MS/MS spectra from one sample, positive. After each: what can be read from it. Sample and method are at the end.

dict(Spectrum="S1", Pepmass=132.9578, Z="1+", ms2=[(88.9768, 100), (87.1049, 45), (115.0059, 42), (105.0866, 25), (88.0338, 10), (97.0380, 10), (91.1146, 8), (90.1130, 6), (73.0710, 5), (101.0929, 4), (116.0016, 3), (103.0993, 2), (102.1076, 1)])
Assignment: Reads as inorganic or metal-containing ion. A better scan would help confirm this. Observed at 6.1 min.

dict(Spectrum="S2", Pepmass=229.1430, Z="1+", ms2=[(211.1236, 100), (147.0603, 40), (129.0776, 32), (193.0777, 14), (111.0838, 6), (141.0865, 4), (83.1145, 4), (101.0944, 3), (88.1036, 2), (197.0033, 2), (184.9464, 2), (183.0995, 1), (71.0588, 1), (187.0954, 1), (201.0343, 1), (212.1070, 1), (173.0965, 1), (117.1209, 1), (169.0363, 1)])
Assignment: Best ion formula, uncertain: C12H21O4+. A better scan would help confirm this. Much of the strong signal is not assigned to this ion. Observed at 6.1 min.

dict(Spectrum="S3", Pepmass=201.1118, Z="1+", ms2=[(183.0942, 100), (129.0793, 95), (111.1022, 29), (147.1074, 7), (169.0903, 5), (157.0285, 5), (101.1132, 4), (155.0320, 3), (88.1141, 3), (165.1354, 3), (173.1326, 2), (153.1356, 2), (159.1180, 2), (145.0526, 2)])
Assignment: Best ion formula, uncertain: C10H17O4+. A better scan would help confirm this. Much of the strong signal is not assigned to this ion. Observed at 6.1 min.

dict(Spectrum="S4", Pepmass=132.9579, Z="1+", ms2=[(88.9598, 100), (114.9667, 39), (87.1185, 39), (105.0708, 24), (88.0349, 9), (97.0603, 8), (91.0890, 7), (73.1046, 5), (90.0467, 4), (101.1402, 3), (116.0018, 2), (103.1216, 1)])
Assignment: Reads as inorganic or metal-containing ion. A better scan would help confirm this. Observed at 6.1 min.

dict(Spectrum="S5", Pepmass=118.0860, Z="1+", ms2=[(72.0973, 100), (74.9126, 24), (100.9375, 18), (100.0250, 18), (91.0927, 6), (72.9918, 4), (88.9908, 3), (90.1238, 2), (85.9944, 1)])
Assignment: Best ion formula, uncertain: C5H12NO2+. A better scan would help confirm this. Much of the strong signal is not assigned to this ion. Observed at 6.1 min.

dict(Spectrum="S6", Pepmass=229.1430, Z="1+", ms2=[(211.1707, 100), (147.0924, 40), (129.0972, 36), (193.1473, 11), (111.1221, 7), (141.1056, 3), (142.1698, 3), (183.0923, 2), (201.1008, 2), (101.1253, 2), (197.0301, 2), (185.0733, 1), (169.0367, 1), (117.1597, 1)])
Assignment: Best ion formula, uncertain: C12H21O4+. A better scan would help confirm this. Much of the strong signal is not assigned to this ion. Observed at 6.1 min.

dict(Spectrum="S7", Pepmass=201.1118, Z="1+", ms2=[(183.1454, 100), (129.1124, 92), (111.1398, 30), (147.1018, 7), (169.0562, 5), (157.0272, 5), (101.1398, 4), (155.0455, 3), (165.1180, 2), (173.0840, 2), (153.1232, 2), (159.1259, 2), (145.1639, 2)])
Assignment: Best ion formula, uncertain: C10H17O4+. A better scan would help confirm this. Much of the strong signal is not assigned to this ion. Observed at 6.1 min.

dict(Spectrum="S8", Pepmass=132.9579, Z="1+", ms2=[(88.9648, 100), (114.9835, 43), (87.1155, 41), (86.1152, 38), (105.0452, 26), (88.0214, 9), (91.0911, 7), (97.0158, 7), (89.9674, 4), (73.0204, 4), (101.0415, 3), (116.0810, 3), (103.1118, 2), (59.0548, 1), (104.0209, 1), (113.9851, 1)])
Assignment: Reads as inorganic or metal-containing ion. A better scan would help confirm this. Observed at 6.1 min.

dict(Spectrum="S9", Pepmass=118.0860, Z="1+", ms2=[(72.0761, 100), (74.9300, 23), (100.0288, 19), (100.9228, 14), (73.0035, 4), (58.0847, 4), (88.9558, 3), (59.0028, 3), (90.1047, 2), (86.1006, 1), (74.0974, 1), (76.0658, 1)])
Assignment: Best ion formula, uncertain: C5H12NO2+. Much of the strong signal is not assigned to this ion. Observed at 6.1 min.

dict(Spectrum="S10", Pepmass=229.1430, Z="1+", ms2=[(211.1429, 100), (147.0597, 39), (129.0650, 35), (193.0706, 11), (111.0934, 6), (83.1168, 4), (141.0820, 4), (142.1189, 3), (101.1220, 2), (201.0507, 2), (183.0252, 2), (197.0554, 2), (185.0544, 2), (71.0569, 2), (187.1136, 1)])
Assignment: Best ion formula, uncertain: C12H21O4+. A better scan would help confirm this. Much of the strong signal is not assigned to this ion. Observed at 6.1 min.

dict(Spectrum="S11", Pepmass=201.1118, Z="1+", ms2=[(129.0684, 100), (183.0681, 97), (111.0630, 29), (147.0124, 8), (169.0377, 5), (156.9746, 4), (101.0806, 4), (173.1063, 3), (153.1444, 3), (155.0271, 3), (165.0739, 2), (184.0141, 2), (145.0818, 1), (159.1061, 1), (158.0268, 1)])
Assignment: Best ion formula, uncertain: C10H17O4+. A better scan would help confirm this. Much of the strong signal is not assigned to this ion. Observed at 6.1 min.

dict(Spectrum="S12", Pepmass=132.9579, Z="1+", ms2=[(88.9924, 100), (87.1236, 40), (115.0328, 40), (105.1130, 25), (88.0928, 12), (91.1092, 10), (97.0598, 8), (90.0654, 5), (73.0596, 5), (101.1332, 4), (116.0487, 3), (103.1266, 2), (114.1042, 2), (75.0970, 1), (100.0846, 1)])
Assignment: Reads as inorganic or metal-containing ion. A better scan would help confirm this. Observed at 6.1 min.

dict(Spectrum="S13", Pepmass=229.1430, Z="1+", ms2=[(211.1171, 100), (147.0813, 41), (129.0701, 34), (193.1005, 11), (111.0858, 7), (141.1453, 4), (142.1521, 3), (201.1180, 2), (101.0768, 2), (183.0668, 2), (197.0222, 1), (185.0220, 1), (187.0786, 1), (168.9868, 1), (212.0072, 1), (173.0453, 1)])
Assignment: Best ion formula, uncertain: C12H21O4+. A better scan would help confirm this. Much of the strong signal is not assigned to this ion. Observed at 6.1 min.

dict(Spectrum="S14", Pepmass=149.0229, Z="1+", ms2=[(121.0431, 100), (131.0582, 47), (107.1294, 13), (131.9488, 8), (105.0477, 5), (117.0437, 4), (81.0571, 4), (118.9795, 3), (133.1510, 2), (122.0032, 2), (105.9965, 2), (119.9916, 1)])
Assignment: Best ion formula, uncertain: C8H5O3+. A better scan would help confirm this. Much of the strong signal is not assigned to this ion. Observed at 6.1 min.

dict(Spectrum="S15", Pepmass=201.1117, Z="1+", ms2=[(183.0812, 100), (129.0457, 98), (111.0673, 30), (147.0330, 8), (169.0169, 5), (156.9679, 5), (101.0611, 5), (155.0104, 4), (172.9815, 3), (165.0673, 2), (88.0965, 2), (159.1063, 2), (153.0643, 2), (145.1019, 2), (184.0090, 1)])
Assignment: Best ion formula, uncertain: C10H17O4+. A better scan would help confirm this. Much of the strong signal is not assigned to this ion. Observed at 6.1 min.

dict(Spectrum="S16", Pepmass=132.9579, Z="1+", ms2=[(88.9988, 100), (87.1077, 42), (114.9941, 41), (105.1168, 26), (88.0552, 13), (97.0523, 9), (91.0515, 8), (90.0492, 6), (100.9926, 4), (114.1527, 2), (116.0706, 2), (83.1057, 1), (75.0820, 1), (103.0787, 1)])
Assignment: Reads as inorganic or metal-containing ion. A better scan would help confirm this. Observed at 6.1 min.

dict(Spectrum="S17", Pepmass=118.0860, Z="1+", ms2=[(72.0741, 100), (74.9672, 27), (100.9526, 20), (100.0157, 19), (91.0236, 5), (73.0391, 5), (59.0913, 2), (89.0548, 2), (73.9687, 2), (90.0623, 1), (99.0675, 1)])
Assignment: Best ion formula, uncertain: C5H12NO2+. A better scan would help confirm this. Much of the strong signal is not assigned to this ion. Observed at 6.2 min.

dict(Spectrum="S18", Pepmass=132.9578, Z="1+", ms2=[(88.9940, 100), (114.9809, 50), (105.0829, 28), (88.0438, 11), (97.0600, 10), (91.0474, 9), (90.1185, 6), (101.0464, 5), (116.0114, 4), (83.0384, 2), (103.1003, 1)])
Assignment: Reads as inorganic or metal-containing ion. A better scan would help confirm this. Observed at 6.2 min.

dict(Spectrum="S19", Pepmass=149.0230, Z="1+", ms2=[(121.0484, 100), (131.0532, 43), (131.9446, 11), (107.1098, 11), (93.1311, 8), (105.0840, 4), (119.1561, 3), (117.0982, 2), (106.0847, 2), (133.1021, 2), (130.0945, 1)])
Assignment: Best ion formula, uncertain: C8H5O3+. A better scan would help confirm this. Much of the strong signal is not assigned to this ion. Observed at 6.2 min.

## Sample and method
Organism or sample type: Homo sapiens
Acquired on: LTQ Orbitrap Velos (Thermo Scientific)
Material: maternal plasma
Project: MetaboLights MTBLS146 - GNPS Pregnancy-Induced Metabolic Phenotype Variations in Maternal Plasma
Keywords: Homo sapiens
MassIVE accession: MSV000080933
